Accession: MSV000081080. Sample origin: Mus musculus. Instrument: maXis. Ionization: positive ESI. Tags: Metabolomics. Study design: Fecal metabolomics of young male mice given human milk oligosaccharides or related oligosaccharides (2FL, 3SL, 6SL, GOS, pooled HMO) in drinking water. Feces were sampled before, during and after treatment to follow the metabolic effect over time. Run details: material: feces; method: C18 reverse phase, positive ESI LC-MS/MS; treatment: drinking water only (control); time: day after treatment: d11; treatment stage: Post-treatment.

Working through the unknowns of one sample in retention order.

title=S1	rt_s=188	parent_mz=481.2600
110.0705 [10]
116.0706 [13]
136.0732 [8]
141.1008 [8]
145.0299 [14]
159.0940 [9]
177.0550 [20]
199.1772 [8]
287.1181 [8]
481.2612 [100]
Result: By mass alone: 116.0706 C5H10NO2+, 110.0705 C5H8N3+. Often a marker: 110.0705 (histidine immonium); isomers are possible.

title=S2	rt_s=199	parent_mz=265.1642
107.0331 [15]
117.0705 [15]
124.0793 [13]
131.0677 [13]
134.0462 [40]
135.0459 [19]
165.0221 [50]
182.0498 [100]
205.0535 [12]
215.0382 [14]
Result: Tentative composition C12H25O6+. Another ion of the same compound would help confirm this. Some main peaks are unassigned, so the spectrum may be mixed.

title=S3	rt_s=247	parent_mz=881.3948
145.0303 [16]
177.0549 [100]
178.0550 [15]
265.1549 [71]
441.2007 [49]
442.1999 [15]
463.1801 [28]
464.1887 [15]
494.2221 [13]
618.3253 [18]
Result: [2M+H]+ of C24H28N2O6; best candidate, uncertain: Diferuloyl putrescine, COc1cc(C=CC(=O)NCCCCNC(=O)C=Cc2ccc(O)c(OC)c2)ccc1O. Another ion of the same compound would help confirm this. Estimated probability 0.67.
Peak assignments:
- 177.0549 C10H9O3+
- 265.1549 C14H21N2O3+
- 441.2007 C24H29N2O6+
- 618.3253 C33H48NO10+

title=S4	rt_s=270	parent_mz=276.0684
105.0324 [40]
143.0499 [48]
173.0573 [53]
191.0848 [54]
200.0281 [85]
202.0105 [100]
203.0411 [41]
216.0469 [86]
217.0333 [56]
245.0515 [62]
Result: Tentative composition C14H14NO3S+. A better scan would help confirm this.

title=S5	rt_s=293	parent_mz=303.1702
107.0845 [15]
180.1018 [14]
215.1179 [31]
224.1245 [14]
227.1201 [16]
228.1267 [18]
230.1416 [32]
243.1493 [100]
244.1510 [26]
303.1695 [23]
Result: Likely formula C17H22N2O3 ([M+H]+, ion C17H23N2O3+). Estimated probability 0.77.
Peak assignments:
- 107.0845 C8H11+
- 180.1018 C10H14NO2+
- 215.1179 C13H15N2O+ (loss of C4H8O2)
- 230.1416 C14H18N2O+•
- 243.1493 C15H19N2O+ (loss of C2H4O2)
- 303.1695 C17H23N2O3+ precursor

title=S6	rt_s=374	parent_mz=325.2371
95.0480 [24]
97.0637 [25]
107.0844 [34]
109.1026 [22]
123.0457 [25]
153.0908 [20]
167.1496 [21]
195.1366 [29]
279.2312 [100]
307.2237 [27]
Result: Composition C19H33O4+; not identified further. Some main peaks are unassigned, so the spectrum may be mixed.

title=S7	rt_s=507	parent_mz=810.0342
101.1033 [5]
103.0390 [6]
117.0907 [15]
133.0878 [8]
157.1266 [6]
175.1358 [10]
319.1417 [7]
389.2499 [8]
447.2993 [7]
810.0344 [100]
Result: By mass alone: 117.0907 C6H13O2+, 103.0390 C4H7O3+.

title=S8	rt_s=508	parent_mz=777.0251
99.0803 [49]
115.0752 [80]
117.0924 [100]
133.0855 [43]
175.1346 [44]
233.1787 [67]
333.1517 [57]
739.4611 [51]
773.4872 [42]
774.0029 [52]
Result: By mass alone: 133.0855 C6H13O3+, 115.0752 C6H11O2+, 99.0803 C6H11O+. Often a marker: 133.0855 (polyethylene glycol unit); isomers are possible.

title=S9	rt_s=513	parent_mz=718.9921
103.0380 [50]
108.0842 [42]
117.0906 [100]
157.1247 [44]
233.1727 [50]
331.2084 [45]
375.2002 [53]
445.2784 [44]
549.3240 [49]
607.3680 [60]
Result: By mass alone: 117.0906 C6H13O2+, 103.0380 C4H7O3+.

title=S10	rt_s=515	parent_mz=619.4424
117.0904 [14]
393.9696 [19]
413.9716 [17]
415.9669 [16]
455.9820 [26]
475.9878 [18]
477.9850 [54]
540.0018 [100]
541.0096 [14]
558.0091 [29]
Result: By mass alone: 117.0904 C6H13O2+.

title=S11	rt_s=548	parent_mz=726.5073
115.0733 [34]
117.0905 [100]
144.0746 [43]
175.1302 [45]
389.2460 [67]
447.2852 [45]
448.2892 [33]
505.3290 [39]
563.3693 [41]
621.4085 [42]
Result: By mass alone: 117.0905 C6H13O2+.

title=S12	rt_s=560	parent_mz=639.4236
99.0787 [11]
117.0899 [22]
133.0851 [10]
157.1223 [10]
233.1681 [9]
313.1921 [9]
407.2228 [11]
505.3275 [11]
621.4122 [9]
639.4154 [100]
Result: Losses from the precursor: H2O to 621.4122. By mass alone: 157.1223 C9H17O2+.

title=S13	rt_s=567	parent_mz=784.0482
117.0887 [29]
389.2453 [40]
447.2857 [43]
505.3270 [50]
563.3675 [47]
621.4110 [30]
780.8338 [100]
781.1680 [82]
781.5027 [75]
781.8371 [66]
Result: Unknown.

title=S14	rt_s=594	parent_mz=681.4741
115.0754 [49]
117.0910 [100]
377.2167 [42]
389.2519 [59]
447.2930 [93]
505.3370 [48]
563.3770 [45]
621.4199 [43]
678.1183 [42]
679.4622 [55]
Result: By mass alone: 117.0910 C6H13O2+, 115.0754 C6H11O2+.

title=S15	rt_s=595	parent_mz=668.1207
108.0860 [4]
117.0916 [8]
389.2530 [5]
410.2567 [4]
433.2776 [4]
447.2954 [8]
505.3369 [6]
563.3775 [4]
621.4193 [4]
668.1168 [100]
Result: Unassigned.

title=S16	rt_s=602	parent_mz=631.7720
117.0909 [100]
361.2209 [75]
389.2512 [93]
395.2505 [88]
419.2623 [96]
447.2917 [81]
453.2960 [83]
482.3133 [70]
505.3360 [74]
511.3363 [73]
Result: By mass alone: 117.0909 C6H13O2+.

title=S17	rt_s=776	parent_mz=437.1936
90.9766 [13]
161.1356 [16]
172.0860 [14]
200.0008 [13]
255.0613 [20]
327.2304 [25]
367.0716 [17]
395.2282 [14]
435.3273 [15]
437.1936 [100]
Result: Tentative composition C24H30NaO6+.
